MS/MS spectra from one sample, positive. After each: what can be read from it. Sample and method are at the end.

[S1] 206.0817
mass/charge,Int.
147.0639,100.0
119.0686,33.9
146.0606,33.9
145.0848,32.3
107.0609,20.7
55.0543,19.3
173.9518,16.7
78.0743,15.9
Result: Composition C11H12NO3+; not identified further. Some main peaks are unassigned, so the spectrum may be mixed. Energy setting: 50.

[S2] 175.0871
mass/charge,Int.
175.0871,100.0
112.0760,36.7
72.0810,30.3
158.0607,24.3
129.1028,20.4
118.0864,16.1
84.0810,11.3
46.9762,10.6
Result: Tentative composition C10H11N2O+. Energy setting: 30.

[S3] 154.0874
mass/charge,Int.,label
84.0809,100.0,C5H10N+ (C3H2O2 lost)
70.0653,12.5,C4H8N+ (C4H4O2 lost)
56.0496,4.9,C3H6N+ (C5H6O2 lost)
84.0447,4.7,C4H6NO+ (C4H6O lost)
55.0544,4.2,C4H7+ (C4H5NO2 lost)
43.0180,3.5,
136.0954,2.6,
98.0967,2.5,
52.9279,2.4,
Result: Composition C8H12NO2+; not identified further. Energy setting: 80.
Chance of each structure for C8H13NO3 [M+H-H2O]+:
- 0.21 1-acetylpiperidine-2-carboxylic acid, CC(=O)N1CCCCC1C(=O)O
- 0.79 none of these

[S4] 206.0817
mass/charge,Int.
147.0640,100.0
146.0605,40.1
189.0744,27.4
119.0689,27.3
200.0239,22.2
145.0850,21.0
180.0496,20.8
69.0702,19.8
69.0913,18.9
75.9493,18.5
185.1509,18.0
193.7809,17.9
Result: Tentative composition C11H12NO3+. A better scan would help confirm this. Some main peaks are unassigned, so the spectrum may be mixed. Energy setting: 50.

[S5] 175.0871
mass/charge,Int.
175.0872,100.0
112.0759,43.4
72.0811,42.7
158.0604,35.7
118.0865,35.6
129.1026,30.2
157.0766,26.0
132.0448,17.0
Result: Tentative composition C10H11N2O+. Energy setting: 30.

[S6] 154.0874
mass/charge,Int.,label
84.0810,100.0,C5H10N+ (C3H2O2 lost)
70.0653,29.0,C4H8N+ (C4H4O2 lost)
56.0497,7.6,C3H6N+ (C5H6O2 lost)
84.0447,7.5,C4H6NO+ (C4H6O lost)
55.0545,4.3,C4H7+ (C4H5NO2 lost)
43.0180,3.1,
44.9793,2.6,
Result: Composition C8H12NO2+; not identified further. Energy setting: 80.
Chance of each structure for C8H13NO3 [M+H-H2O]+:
- 0.21 1-acetylpiperidine-2-carboxylic acid, CC(=O)N1CCCCC1C(=O)O
- 0.79 none of these

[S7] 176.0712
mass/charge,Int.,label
130.0656,100.0,C9H8N+ (CH2O2 lost)
105.0700,77.3,C8H9+ (C2HNO2 lost)
118.0651,39.2,C8H8N+ (C2H2O2 lost)
91.0541,37.8,C7H7+ (C3H3NO2 lost)
84.9563,34.5,
77.0388,32.6,C6H5+ (C4H5NO2 lost)
Result: Ion C10H10NO2+, likely [M+H]+ of C10H9NO2; structure open. Energy setting: 90.
Chance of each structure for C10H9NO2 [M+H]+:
- 0.15 Indole-3-acetic acid, O=C(O)Cc1c[nH]c2ccccc12
- 0.85 none of these

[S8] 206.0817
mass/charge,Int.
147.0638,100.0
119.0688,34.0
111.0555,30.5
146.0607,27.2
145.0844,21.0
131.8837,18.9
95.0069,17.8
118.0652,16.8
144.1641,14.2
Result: Composition C11H12NO3+; not identified further. Some main peaks are unassigned, so the spectrum may be mixed. Energy setting: 50.

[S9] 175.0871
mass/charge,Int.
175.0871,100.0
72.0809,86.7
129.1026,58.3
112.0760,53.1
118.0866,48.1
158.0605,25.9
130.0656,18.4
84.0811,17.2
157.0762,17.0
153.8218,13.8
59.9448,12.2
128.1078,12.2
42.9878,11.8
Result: Tentative composition C10H11N2O+. Energy setting: 30.

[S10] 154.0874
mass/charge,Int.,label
84.0810,100.0,C5H10N+ (C3H2O2 lost)
55.0544,29.4,C4H7+ (C4H5NO2 lost)
70.0653,16.6,C4H8N+ (C4H4O2 lost)
98.0967,9.0,C6H12N+ (C2O2 lost)
84.0445,6.9,C4H6NO+ (C4H6O lost)
56.0496,6.7,C3H6N+ (C5H6O2 lost)
83.0857,4.7,C6H11+ (C2HNO2 lost)
43.0180,4.6,C2H3O+
41.0387,3.5,
93.0577,3.4,
141.9761,2.9,
131.1328,2.8,
44.0625,2.7,
63.0842,2.6,
Result: Composition C8H12NO2+; not identified further. Energy setting: 80.
Chance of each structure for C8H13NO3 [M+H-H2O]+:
- 0.21 1-acetylpiperidine-2-carboxylic acid, CC(=O)N1CCCCC1C(=O)O
- 0.79 none of these

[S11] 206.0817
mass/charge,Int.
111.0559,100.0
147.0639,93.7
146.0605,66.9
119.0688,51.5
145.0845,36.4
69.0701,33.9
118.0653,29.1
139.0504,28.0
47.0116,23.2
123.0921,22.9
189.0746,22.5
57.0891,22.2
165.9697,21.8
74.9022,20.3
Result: Tentative composition C11H12NO3+. A better scan would help confirm this. Some main peaks are unassigned, so the spectrum may be mixed. Energy setting: 50.

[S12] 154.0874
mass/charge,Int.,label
84.0809,100.0,C5H10N+ (C3H2O2 lost)
56.0496,6.0,C3H6N+ (C5H6O2 lost)
43.0179,5.3,C2H3O+
70.0654,5.0,C4H8N+ (C4H4O2 lost)
98.0966,3.5,
55.0544,2.3,
84.0446,2.0,
Result: Composition C8H12NO2+; not identified further. Energy setting: 80.
Chance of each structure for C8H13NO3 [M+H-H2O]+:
- 0.21 1-acetylpiperidine-2-carboxylic acid, CC(=O)N1CCCCC1C(=O)O
- 0.79 none of these

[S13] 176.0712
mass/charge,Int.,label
130.0654,100.0,C9H8N+ (CH2O2 lost)
103.0545,68.6,C8H7+ (C2H3NO2 lost)
60.9981,34.4,
47.0269,32.0,
109.0466,30.8,
153.8448,30.8,
68.9296,29.5,
101.0264,28.1,
122.8456,27.0,
Result: Ion C10H10NO2+, likely [M+H]+ of C10H9NO2; structure open. A better scan would help confirm this. Energy setting: 90.
Chance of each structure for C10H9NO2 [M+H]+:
- 0.13 Indole-3-acetic acid, O=C(O)Cc1c[nH]c2ccccc12
- 0.87 none of these

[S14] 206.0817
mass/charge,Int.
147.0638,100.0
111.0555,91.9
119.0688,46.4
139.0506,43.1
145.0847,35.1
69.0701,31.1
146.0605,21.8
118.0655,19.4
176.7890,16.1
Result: Tentative composition C11H12NO3+. A better scan would help confirm this. Some main peaks are unassigned, so the spectrum may be mixed. Energy setting: 50.

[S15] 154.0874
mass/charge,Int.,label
84.0810,100.0,C5H10N+ (C3H2O2 lost)
56.0496,8.7,C3H6N+ (C5H6O2 lost)
55.0544,6.7,C4H7+ (C4H5NO2 lost)
70.0653,5.1,C4H8N+ (C4H4O2 lost)
43.0180,4.4,C2H3O+
98.0967,3.5,
126.0916,2.1,
84.0446,2.0,
Result: Composition C8H12NO2+; not identified further. Energy setting: 80.
Chance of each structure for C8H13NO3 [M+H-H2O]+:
- 0.21 1-acetylpiperidine-2-carboxylic acid, CC(=O)N1CCCCC1C(=O)O
- 0.79 none of these

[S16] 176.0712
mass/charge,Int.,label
130.0657,100.0,C9H8N+ (CH2O2 lost)
105.0703,50.6,C8H9+ (C2HNO2 lost)
103.0547,35.4,C8H7+ (C2H3NO2 lost)
76.1008,29.2,
Result: Ion C10H10NO2+, likely [M+H]+ of C10H9NO2; structure open. A better scan would help confirm this. Energy setting: 90.

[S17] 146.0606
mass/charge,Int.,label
146.0606,100.0,precursor
91.0545,66.2,C7H7+ (C2HNO lost)
128.0502,46.0,C9H6N+ (H2O lost)
72.9946,13.6,
Result: Tentative composition C9H8NO+. A better scan would help confirm this. Energy setting: 80.

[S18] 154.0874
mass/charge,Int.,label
84.0810,100.0,C5H10N+ (C3H2O2 lost)
55.0544,41.3,C4H7+ (C4H5NO2 lost)
98.0966,8.7,C6H12N+ (C2O2 lost)
70.0653,8.0,C4H8N+ (C4H4O2 lost)
56.0497,6.1,C3H6N+ (C5H6O2 lost)
84.0446,4.9,C4H6NO+ (C4H6O lost)
43.0180,2.6,
83.0858,2.5,
41.0388,2.2,
Result: Composition C8H12NO2+; not identified further. Energy setting: 80.
Chance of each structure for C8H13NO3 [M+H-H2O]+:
- 0.21 1-acetylpiperidine-2-carboxylic acid, CC(=O)N1CCCCC1C(=O)O
- 0.79 none of these

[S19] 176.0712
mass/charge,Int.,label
130.0656,100.0,C9H8N+ (CH2O2 lost)
105.0701,90.9,C8H9+ (C2HNO2 lost)
103.0545,56.1,C8H7+ (C2H3NO2 lost)
138.8277,31.7,
76.0998,30.9,
Result: Ion C10H10NO2+, likely [M+H]+ of C10H9NO2; structure open. A better scan would help confirm this. Energy setting: 90.

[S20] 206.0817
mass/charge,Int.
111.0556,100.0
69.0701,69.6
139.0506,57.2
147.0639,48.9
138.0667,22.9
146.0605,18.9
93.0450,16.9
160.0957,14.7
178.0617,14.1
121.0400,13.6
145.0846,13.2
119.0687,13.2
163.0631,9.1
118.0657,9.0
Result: Tentative composition C11H12NO3+. A better scan would help confirm this. Some main peaks are unassigned, so the spectrum may be mixed. Energy setting: 50.

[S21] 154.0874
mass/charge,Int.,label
84.0810,100.0,C5H10N+ (C3H2O2 lost)
55.0543,8.3,C4H7+ (C4H5NO2 lost)
126.0920,7.1,C7H12NO+ (CO lost)
98.0779,6.8,
56.0496,6.2,C3H6N+ (C5H6O2 lost)
98.0966,4.8,C6H12N+ (C2O2 lost)
70.0654,4.5,C4H8N+ (C4H4O2 lost)
43.0180,3.8,
84.0447,2.7,
Result: Composition C8H12NO2+; not identified further. Energy setting: 80.
Chance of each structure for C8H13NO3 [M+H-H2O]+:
- 0.21 1-acetylpiperidine-2-carboxylic acid, CC(=O)N1CCCCC1C(=O)O
- 0.79 none of these

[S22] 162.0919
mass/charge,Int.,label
162.0919,100.0,precursor
120.0559,41.6,
134.0972,29.2,C9H12N+ (CO lost)
120.0809,25.3,C8H10N+ (C2H2O lost)
Result: Ion C10H12NO+, likely [M+H]+ of C10H11NO; structure open. Energy setting: 40.
Chance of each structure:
- 0.13 CC(N)(Cc1ccccc1)C(=O)O as [M+H-H2O]+
- 0.04 6-methyl-3,5-dihydro-1H-cyclohepta[b]pyrrol-2-one, CC1=CC=C2NC(=O)CC2=CC1 as [M+H]+
- 0.04 6-oxo-1-prop-2-enylcyclohex-2-ene-1-carbonitrile, C=CCC1(C#N)C=CCCC1=O as [M+H]+
- 0.04 5-methyl-3,6-dihydro-1H-cyclohepta[b]pyrrol-2-one, CC1=CC2=C(C=CC1)NC(=O)C2 as [M+H]+
- 0.75 none of these

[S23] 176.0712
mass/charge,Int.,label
130.0655,100.0,C9H8N+ (CH2O2 lost)
105.0702,39.4,C8H9+ (C2HNO2 lost)
165.9798,29.4,
103.0546,27.2,C8H7+ (C2H3NO2 lost)
77.0386,24.4,C6H5+ (C4H5NO2 lost)
64.9761,24.4,
63.8867,24.0,
79.0540,21.8,C6H7+ (C4H3NO2 lost)
Result: Ion C10H10NO2+, likely [M+H]+ of C10H9NO2; structure open. Energy setting: 90.

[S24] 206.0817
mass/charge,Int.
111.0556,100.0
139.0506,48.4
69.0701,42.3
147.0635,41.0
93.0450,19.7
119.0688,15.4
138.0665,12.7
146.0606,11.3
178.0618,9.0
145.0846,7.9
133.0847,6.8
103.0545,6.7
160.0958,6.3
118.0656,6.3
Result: Tentative composition C11H12NO3+. A better scan would help confirm this. Some main peaks are unassigned, so the spectrum may be mixed. Energy setting: 50.

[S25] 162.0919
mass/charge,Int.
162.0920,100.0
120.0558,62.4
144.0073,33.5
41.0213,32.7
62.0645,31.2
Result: Tentative composition C10H12NO+. A better scan would help confirm this. Energy setting: 40.

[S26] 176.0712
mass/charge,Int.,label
130.0654,100.0,C9H8N+ (CH2O2 lost)
55.0180,62.9,C3H3O+
105.0700,54.9,C8H9+ (C2HNO2 lost)
103.0544,33.1,C8H7+ (C2H3NO2 lost)
95.0494,24.2,C6H7O+ (C4H3NO lost)
79.0545,19.1,C6H7+ (C4H3NO2 lost)
97.0143,18.0,
Result: Ion C10H10NO2+, likely [M+H]+ of C10H9NO2; structure open. Energy setting: 90.

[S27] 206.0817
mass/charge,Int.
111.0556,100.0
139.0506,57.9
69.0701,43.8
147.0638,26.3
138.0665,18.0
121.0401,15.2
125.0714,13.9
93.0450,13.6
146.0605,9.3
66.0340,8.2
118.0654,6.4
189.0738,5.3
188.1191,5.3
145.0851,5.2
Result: Tentative composition C11H12NO3+. A better scan would help confirm this. Some main peaks are unassigned, so the spectrum may be mixed. Energy setting: 50.

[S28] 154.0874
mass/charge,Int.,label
84.0810,100.0,C5H10N+ (C3H2O2 lost)
56.0496,5.5,C3H6N+ (C5H6O2 lost)
55.0544,3.0,
43.0180,2.7,
84.0447,2.4,
70.0653,2.2,
Result: Composition C8H12NO2+; not identified further. Energy setting: 80.
Chance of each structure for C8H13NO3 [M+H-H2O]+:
- 0.21 1-acetylpiperidine-2-carboxylic acid, CC(=O)N1CCCCC1C(=O)O
- 0.79 none of these

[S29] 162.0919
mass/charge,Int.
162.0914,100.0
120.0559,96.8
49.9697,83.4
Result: Tentative composition C10H12NO+. A better scan would help confirm this. Energy setting: 40.

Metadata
Organism or sample type: Bacteroides uniformis
Acquired on: Thermo Orbitrap Exploris 480
This injection: material: culture supernatant; medium: tryptic soy broth; strain: strain G2; sample source: Human gut bacteria; chromatography: Reversed phase; CORTECS UPLC T3 (50 x 2.1mm, 1.6um); condition: Control
Data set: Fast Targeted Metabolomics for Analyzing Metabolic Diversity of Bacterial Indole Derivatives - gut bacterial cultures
